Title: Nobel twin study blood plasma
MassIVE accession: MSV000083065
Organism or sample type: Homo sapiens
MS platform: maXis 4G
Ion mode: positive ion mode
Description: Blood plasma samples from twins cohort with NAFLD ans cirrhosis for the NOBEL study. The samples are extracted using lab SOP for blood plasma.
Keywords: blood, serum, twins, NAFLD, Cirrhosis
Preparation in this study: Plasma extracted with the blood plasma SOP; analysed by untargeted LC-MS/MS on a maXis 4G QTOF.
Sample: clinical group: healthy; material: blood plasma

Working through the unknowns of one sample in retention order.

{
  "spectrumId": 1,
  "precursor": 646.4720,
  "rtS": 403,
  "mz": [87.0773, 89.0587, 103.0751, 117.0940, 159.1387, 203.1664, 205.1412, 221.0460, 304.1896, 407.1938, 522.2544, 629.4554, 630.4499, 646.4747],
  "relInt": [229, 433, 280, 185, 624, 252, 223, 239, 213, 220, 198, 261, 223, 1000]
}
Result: Low-mass fragments fit 103.0751 C5H11O2+.

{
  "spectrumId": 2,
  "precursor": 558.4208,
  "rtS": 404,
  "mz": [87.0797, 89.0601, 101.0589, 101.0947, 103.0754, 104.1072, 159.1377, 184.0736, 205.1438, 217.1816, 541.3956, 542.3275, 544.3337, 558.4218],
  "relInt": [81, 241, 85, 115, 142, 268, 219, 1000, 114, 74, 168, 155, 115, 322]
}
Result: Losses from the precursor: NH3 to 541.3956. Low-mass fragments fit 159.1377 C9H19O2+, 104.1072 C5H14NO+, 103.0754 C5H11O2+, 89.0601 C4H9O2+.

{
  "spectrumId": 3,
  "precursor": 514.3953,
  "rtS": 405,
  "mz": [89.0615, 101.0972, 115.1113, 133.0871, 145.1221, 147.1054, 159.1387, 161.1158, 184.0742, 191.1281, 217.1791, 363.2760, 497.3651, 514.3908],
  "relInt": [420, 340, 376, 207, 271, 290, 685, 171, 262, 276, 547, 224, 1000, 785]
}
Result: Low-mass fragments fit 145.1221 C8H17O2+.

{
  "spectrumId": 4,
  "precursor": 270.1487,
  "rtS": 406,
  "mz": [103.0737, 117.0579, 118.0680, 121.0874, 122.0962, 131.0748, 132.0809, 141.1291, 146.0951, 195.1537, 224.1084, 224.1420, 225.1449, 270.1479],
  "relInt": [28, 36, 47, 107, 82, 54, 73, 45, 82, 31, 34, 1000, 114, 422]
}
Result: Low-mass fragments fit 132.0809 C9H10N+, 122.0962 C8H12N+.

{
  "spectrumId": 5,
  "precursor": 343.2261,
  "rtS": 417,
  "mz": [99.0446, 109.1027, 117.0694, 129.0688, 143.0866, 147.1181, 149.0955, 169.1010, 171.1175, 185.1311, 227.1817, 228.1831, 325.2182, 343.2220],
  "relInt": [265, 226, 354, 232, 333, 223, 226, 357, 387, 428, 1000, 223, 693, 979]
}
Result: Low-mass fragments fit 171.1175 C13H15+, 169.1010 C13H13+, 117.0694 C9H9+, 99.0446 C5H7O2+.

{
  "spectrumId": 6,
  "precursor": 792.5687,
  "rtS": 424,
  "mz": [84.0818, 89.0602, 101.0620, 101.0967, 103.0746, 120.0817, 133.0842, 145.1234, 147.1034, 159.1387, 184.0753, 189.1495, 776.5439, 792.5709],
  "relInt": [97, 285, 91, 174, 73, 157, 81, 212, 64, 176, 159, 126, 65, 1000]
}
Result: Low-mass fragments fit 101.0967 C6H13O+, 89.0602 C4H9O2+.

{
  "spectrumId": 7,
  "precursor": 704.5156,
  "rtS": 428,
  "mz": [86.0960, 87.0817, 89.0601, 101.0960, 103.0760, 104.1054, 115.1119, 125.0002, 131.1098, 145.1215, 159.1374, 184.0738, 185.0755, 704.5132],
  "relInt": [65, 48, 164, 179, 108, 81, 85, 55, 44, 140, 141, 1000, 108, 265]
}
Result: Low-mass fragments fit 115.1119 C7H15O+, 101.0960 C6H13O+, 89.0601 C4H9O2+, 86.0960 C5H12N+.

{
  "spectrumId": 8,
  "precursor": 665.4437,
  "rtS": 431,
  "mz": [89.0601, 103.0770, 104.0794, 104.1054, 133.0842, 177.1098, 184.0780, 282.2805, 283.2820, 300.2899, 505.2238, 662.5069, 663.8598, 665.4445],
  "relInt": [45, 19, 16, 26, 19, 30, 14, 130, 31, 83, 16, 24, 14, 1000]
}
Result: Low-mass fragments fit 89.0601 C4H9O2+.

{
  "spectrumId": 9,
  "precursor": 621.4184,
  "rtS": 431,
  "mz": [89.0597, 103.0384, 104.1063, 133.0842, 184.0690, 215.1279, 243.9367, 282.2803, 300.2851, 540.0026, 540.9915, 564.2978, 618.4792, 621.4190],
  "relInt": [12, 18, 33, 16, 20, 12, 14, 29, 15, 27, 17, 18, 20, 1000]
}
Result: Low-mass fragments fit 103.0384 C4H7O3+, 89.0597 C4H9O2+.

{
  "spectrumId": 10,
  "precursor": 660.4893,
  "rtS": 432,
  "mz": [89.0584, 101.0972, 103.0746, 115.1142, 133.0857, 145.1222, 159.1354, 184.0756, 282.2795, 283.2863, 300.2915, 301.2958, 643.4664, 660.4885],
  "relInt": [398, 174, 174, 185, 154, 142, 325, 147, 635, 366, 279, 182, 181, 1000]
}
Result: Tentative composition C32H70NO12+. The call may need more than this one scan.

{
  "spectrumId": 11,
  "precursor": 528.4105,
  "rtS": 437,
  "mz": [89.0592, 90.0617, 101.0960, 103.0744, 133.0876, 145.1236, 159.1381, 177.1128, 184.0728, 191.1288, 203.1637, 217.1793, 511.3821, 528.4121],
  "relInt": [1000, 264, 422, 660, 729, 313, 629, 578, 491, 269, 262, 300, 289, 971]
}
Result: Low-mass fragments fit 159.1381 C9H19O2+, 101.0960 C6H13O+, 89.0592 C4H9O2+.

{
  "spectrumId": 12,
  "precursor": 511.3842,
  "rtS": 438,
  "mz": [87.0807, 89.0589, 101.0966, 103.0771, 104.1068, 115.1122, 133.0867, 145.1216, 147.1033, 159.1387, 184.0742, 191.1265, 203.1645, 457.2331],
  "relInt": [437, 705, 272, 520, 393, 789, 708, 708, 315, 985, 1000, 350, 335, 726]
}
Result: Low-mass fragments fit 115.1122 C7H15O+, 104.1068 C5H14NO+, 101.0966 C6H13O+, 87.0807 C5H11O+.

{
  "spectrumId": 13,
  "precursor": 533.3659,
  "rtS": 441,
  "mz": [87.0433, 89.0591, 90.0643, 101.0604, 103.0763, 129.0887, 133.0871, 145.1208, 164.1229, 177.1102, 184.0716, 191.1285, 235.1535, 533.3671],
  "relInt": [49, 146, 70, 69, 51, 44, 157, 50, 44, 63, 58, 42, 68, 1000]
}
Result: Unknown.

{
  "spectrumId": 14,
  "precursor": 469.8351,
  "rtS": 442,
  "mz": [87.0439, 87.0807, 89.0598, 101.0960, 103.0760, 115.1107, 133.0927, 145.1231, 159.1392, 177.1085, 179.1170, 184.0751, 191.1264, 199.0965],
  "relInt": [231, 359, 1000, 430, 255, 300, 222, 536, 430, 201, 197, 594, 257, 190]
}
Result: Low-mass fragments fit 101.0960 C6H13O+, 89.0598 C4H9O2+, 87.0807 C5H11O+, 87.0439 C4H7O2+.

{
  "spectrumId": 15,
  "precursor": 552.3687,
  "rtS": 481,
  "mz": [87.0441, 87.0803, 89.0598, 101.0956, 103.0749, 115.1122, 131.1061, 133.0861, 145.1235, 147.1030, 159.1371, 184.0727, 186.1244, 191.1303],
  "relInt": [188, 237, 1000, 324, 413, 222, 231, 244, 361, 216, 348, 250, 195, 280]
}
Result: Low-mass fragments fit 133.0861 C6H13O3+, 115.1122 C7H15O+, 89.0598 C4H9O2+, 87.0803 C5H11O+, 87.0441 C4H7O2+.

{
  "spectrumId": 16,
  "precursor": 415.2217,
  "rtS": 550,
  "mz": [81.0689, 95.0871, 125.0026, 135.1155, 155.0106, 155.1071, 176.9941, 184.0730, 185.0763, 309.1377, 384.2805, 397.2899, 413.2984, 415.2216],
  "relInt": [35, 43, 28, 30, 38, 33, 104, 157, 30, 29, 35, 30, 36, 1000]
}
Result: Low-mass fragments fit 155.1071 C9H15O2+.

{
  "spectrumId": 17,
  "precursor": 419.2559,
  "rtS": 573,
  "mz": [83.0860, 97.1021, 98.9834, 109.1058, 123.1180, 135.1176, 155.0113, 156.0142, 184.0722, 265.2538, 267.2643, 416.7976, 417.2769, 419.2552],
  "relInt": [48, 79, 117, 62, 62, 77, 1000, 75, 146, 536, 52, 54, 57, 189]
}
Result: Tentative composition C26H36NaO3+. This ion alone may not settle the call.
Annotated peaks: 83.0860 C6H11+; 97.1021 C7H13+; 135.1176 C10H15+; 265.2538 C18H33O+; 419.2552 C26H36NaO3+ precursor

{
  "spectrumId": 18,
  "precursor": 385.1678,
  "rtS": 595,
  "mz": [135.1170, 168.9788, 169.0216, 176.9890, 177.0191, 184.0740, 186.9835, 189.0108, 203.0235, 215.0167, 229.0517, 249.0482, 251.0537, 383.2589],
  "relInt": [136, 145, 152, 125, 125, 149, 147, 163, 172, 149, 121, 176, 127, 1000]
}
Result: Low-mass fragments fit 135.1170 C10H15+.

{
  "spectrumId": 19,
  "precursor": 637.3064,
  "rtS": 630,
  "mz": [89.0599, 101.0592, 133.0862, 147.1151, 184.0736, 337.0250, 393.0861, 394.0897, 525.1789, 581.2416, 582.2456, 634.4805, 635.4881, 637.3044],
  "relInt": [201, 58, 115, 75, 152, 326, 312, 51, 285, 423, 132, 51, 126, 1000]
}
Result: Low-mass fragments fit 133.0862 C6H13O3+, 89.0599 C4H9O2+.

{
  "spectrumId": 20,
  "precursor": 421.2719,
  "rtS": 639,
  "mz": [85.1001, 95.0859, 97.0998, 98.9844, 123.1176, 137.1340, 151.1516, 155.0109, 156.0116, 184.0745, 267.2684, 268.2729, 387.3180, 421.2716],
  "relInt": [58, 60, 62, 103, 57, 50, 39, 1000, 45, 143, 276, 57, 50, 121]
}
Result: Formula candidates: C21H42O6P+, score 0.20. Low-mass fragments fit 95.0859 C7H11+.

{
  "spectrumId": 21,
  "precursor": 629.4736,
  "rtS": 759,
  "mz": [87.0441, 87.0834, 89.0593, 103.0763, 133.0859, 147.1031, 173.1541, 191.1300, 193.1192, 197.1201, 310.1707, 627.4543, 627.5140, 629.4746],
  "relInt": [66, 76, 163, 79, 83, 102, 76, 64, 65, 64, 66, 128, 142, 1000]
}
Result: Low-mass fragments fit 173.1541 C10H21O2+, 133.0859 C6H13O3+, 89.0593 C4H9O2+, 87.0441 C4H7O2+.

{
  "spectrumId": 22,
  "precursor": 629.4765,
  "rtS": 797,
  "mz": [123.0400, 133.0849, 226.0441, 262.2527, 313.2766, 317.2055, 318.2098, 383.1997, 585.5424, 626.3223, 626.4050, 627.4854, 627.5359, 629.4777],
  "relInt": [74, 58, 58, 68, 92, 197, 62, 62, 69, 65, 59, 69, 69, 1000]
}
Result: Not annotated.

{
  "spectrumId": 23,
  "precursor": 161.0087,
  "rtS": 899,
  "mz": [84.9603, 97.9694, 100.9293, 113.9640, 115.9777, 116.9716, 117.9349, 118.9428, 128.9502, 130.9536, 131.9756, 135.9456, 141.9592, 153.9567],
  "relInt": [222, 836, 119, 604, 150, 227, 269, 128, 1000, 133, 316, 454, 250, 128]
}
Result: Reads as inorganic or metal-containing ion.
